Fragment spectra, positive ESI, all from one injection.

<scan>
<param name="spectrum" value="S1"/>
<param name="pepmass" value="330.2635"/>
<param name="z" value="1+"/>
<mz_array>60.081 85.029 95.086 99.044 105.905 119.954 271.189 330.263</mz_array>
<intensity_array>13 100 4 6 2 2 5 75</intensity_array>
<ion>"C3H10N+" "C4H5O2+" "C7H11+" "C5H7O2+" "" "" "" "precursor"</ion>
</scan>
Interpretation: Ion C18H36NO4+, likely [M+H]+ of C18H35NO4; structure open. (p = 0.92). RT 6.8 min.

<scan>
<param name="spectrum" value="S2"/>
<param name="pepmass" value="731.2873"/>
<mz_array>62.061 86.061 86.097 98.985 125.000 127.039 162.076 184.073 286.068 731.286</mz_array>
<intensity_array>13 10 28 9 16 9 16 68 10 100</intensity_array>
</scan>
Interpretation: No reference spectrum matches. No formula scored well. Low-mass fragments fit 127.039 C6H7O3+, 86.097 C5H12N+, 86.061 C4H8NO+. RT 7.3 min.

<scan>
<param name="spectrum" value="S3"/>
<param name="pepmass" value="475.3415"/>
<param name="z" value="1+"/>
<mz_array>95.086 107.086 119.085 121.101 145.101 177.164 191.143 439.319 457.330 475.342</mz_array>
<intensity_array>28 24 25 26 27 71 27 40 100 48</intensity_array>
<ion>"C7H11+" "C8H11+" "C9H11+" "C9H13+" "C11H13+" "C13H21+" "C13H19O+" "" "" "precursor"</ion>
</scan>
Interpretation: Ion C29H47O5+, likely [M+H]+ of C29H46O5; structure open. (p = 0.87). RT 7.3 min.

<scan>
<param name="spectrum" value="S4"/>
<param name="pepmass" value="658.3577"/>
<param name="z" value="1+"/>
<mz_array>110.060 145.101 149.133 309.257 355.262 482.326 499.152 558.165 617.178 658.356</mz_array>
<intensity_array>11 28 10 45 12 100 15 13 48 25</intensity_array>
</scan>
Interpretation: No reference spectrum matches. No formula scored well. Low-mass fragments fit 149.133 C11H17+, 110.060 C6H8NO+. RT 7.5 min.

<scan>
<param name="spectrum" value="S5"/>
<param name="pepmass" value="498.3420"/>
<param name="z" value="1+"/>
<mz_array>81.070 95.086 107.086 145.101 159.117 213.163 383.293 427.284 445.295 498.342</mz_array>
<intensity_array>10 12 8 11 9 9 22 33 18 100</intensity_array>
<ion>"C6H9+" "C7H11+" "C8H11+" "C11H13+" "C12H15+" "C16H21+" "" "" "" "precursor"</ion>
</scan>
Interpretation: Ion C27H48NO7+, likely [M+NH4]+ of C27H44O7; structure open. Class: Steroids and steroid derivatives. (p = 0.96). RT 7.6 min.
Candidates for C27H44O7 [M+NH4]+, with the chance of each: 0.13 CC(CCCC(C(=O)O)C(=O)O)C1CCC2C3C(O)CC4CC(O)CCC4(C)C3CC(O)C12C (in silico) | 0.87 not listed

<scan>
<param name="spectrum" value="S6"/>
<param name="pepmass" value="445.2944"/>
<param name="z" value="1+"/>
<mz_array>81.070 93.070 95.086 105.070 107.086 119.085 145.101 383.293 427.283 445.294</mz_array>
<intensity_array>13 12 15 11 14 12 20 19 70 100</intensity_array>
<ion>"C6H9+" "C7H9+" "C7H11+" "C8H9+" "C8H11+" "C9H11+" "C11H13+" "" "" "precursor"</ion>
</scan>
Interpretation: The ion is C27H41O5+. Class: Steroids and steroid derivatives. (p = 1.00). RT 7.6 min.

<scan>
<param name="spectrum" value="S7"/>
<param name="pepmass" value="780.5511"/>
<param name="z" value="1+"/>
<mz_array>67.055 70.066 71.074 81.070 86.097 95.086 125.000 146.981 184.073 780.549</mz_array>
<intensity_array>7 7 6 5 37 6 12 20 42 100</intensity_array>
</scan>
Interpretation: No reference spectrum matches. No formula scored well. Low-mass fragments fit 95.086 C7H11+, 86.097 C5H12N+, 81.070 C6H9+, 70.066 C4H8N+, 67.055 C5H7+. Commonly read as 70.066 (proline immonium), though other structures fit. RT 7.7 min.

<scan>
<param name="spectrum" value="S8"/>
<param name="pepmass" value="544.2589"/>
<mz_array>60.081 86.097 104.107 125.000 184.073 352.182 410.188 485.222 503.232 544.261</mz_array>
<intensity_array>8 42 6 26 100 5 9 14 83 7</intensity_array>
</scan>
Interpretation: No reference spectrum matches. No formula scored well. Low-mass fragments fit 104.107 C5H14NO+, 86.097 C5H12N+, 60.081 C3H10N+. RT 7.9 min.

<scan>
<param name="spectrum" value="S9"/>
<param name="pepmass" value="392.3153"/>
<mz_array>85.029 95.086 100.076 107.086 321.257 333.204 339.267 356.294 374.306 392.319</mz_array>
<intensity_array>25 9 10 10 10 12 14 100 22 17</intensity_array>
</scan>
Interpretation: Ion C24H42NO3+, likely [M+H]+ of C24H41NO3; structure open. RT 8.0 min.

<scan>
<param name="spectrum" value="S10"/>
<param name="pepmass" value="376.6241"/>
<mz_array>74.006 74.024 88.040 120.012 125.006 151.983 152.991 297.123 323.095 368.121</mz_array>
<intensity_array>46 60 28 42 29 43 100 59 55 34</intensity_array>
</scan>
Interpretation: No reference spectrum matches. No formula scored well. Low-mass fragments fit 88.040 C3H6NO2+, 74.024 C2H4NO2+. RT 8.3 min.

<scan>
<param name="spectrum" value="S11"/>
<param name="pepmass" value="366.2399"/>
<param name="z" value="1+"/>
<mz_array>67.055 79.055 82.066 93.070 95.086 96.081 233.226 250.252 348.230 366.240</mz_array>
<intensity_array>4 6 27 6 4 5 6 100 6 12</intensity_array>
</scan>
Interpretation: The ion is C17H37NO5P+. RT 8.4 min.

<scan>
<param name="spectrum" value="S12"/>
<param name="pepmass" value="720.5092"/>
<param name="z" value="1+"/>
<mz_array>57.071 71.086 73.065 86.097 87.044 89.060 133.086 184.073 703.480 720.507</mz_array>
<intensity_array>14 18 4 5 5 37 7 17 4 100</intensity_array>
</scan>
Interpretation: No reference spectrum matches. No formula scored well. Low-mass fragments fit 89.060 C4H9O2+, 87.044 C4H7O2+, 86.097 C5H12N+, 73.065 C4H9O+, 71.086 C5H11+. Commonly read as 89.060 (polyethylene glycol unit), though other structures fit. RT 8.8 min.

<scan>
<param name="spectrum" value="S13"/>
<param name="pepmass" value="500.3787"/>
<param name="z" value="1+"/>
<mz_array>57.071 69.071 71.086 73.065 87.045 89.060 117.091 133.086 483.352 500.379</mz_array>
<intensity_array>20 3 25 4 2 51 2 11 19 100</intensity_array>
<ion>"C4H9+" "C5H9+" "C5H11+" "C4H9O+" "C4H7O2+" "C4H9O2+" "" "C6H13O3+" "" "precursor"</ion>
</scan>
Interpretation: [M+NH4]+ of C24H50O9; best candidate, uncertain: CCCCCCCCOCCOCCOCCOCCOCCOCCOCCOCCO. Class: Organooxygen compounds. (p = 0.64). RT 8.9 min.
Candidates for C24H50O9 [M+NH4]+, with the chance of each: 0.64 CCCCCCCCOCCOCCOCCOCCOCCOCCOCCOCCO | 0.36 not listed

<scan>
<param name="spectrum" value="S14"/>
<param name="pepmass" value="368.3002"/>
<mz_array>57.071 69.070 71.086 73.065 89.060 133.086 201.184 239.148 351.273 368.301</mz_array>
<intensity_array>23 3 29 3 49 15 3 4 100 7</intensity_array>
<ion>"C4H9+" "" "C5H11+" "" "C4H9O2+" "C6H13O3+" "" "" "" "precursor"</ion>
</scan>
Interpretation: Ion C18H42NO6+, likely [M+NH4]+ of C18H38O6; structure open. (p = 0.97). RT 9.0 min.
Candidates for C18H38O6 [M+NH4]+, with the chance of each: 0.29 3,6,9,12,15-Pentaoxatricosan-1-ol, CCCCCCCCOCCOCCOCCOCCOCCO | 0.11 CCC(C)CCCCOCCOCCOCCOCCOCCO | 0.60 not listed

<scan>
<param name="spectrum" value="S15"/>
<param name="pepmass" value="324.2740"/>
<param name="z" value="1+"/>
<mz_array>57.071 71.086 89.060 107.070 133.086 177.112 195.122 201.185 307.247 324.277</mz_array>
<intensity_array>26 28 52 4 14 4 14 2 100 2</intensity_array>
<ion>"C4H9+" "C5H11+" "C4H9O2+" "" "C6H13O3+" "C8H17O4+" "C8H19O5+" "" "" "precursor"</ion>
</scan>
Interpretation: The ion is C16H38NO5+. Class: Organooxygen compounds. (p = 1.00). RT 9.1 min.

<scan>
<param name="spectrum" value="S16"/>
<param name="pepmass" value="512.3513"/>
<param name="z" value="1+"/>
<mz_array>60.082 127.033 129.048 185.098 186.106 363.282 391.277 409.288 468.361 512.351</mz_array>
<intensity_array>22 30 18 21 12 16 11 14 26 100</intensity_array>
<ion>"C3H10N+" "C5H7N2S+" "C5H9N2S+" "" "C8H16N3S+" "" "" "" "" "precursor"</ion>
</scan>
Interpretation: Ion C27H50N3O4S+, likely [M]+ of C27H50N3O4S; structure open. (p = 0.80). RT 9.9 min.
Candidates for C27H50N3O4S [M]+, with the chance of each: 0.17 CCCCCCCCCCCCCCCCC(Sc1ncc(CC(C(=O)O)[N+](C)(C)C)[nH]1)C(=O)O (in silico) | 0.83 not listed

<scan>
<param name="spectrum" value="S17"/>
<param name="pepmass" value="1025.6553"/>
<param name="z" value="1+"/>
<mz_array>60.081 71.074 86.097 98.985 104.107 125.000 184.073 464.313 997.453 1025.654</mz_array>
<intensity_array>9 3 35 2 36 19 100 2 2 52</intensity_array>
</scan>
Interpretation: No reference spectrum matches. No formula scored well. Low-mass fragments fit 104.107 C5H14NO+, 86.097 C5H12N+. Commonly read as 104.107 (choline), though other structures fit. RT 10.0 min.

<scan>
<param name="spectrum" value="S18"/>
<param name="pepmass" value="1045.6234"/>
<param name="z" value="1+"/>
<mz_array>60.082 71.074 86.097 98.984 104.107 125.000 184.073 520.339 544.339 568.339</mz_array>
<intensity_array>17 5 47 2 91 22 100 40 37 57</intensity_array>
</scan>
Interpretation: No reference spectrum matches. No formula scored well. Low-mass fragments fit 104.107 C5H14NO+, 86.097 C5H12N+. Commonly read as 104.107 (choline), though other structures fit. RT 10.1 min.

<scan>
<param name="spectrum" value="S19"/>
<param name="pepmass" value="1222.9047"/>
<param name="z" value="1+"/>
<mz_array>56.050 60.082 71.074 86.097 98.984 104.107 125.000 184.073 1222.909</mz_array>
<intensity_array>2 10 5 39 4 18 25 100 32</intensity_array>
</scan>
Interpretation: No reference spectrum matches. No formula scored well. Low-mass fragments fit 104.107 C5H14NO+, 86.097 C5H12N+. Commonly read as 104.107 (choline), though other structures fit. RT 10.2 min.

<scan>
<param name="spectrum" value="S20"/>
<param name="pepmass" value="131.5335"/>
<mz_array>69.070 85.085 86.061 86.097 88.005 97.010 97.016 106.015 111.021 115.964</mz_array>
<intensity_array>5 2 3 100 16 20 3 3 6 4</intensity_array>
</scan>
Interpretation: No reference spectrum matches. No formula scored well. RT 10.2 min.

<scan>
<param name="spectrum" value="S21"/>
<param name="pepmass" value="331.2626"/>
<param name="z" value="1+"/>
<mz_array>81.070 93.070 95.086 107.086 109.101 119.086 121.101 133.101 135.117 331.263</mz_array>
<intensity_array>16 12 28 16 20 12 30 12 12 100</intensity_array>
<ion>"C6H9+" "C7H9+" "C7H11+" "C8H11+" "C8H13+" "C9H11+" "C9H13+" "C10H13+" "C10H15+" "precursor"</ion>
</scan>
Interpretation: A weak lead: FA 22:4;O, C22H36O3, [M+H-H2O]+. (p = 0.81). RT 10.8 min.

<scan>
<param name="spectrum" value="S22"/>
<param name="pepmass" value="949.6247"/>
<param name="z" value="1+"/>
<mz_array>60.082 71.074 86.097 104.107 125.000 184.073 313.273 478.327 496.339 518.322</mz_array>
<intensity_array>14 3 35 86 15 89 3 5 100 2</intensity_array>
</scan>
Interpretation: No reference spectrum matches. No formula scored well. Low-mass fragments fit 104.107 C5H14NO+, 86.097 C5H12N+. Commonly read as 104.107 (choline), though other structures fit. RT 10.8 min.

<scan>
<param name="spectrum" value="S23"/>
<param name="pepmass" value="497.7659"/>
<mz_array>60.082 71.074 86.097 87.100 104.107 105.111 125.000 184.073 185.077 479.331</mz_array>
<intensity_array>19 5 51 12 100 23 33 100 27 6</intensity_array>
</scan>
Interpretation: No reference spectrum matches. No formula scored well. Low-mass fragments fit 104.107 C5H14NO+, 86.097 C5H12N+. Commonly read as 104.107 (choline), though other structures fit. RT 10.8 min.

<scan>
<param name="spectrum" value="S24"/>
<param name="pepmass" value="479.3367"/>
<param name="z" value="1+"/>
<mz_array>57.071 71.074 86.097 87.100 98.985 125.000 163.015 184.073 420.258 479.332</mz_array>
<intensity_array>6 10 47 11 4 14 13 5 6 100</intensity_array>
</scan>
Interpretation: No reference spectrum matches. No formula scored well. Low-mass fragments fit 86.097 C5H12N+. RT 10.9 min.

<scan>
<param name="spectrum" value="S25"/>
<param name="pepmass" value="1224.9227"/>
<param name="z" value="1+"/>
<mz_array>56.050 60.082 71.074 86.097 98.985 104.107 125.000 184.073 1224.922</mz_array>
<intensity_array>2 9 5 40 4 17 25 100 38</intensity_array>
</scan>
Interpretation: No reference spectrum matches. No formula scored well. Low-mass fragments fit 104.107 C5H14NO+, 86.097 C5H12N+. Commonly read as 104.107 (choline), though other structures fit. RT 11.2 min.

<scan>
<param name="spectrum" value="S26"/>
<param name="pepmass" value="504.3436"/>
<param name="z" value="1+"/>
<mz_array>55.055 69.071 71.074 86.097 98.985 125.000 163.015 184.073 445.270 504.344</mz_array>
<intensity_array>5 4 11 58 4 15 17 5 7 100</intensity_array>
<ion>"C4H7+" "C5H9+" "" "C5H12N+" "" "" "" "" "C21H43NaO6P+ (C3H9N lost)" "precursor"</ion>
</scan>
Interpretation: A weak lead: LPC O-16:0, C24H52NO6P, [M+Na]+. This ion alone may not settle the call. (p = 0.59). RT 11.3 min.

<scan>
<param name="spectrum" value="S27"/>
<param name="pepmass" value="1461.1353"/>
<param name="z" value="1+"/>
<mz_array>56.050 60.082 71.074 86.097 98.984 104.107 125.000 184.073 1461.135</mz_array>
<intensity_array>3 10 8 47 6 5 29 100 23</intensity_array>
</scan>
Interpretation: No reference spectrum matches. No formula scored well. Low-mass fragments fit 104.107 C5H14NO+, 86.097 C5H12N+. RT 11.7 min.

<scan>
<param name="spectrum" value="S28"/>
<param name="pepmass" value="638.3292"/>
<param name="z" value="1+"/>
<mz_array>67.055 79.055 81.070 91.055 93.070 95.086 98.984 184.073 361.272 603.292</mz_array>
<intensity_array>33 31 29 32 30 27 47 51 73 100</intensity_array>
<ion>"C5H7+" "C6H7+" "C6H9+" "C7H7+" "C7H9+" "C7H11+" "H4O4P+" "C5H15NO4P+" "" ""</ion>
</scan>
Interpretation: The ion is C29H53NO12P+. (p = 0.99). RT 12.1 min.

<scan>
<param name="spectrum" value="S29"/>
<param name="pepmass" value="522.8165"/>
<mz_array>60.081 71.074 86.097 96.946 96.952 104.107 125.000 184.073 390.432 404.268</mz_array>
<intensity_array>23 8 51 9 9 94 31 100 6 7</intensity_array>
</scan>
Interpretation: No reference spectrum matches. No formula scored well. Low-mass fragments fit 104.107 C5H14NO+, 86.097 C5H12N+. Commonly read as 104.107 (choline), though other structures fit. RT 12.7 min.

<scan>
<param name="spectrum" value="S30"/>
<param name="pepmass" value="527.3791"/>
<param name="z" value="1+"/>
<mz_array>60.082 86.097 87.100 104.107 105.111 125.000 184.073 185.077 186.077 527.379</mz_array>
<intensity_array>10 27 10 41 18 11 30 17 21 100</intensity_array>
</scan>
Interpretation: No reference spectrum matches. No formula scored well. Low-mass fragments fit 104.107 C5H14NO+, 86.097 C5H12N+. Commonly read as 104.107 (choline), though other structures fit. RT 12.8 min.

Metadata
Organism or sample type: Homo sapiens
Study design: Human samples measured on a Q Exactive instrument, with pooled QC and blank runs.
Method: Q Exactive
Project: data grenoble-08-06-2020-blabla
Keywords: chu
MassIVE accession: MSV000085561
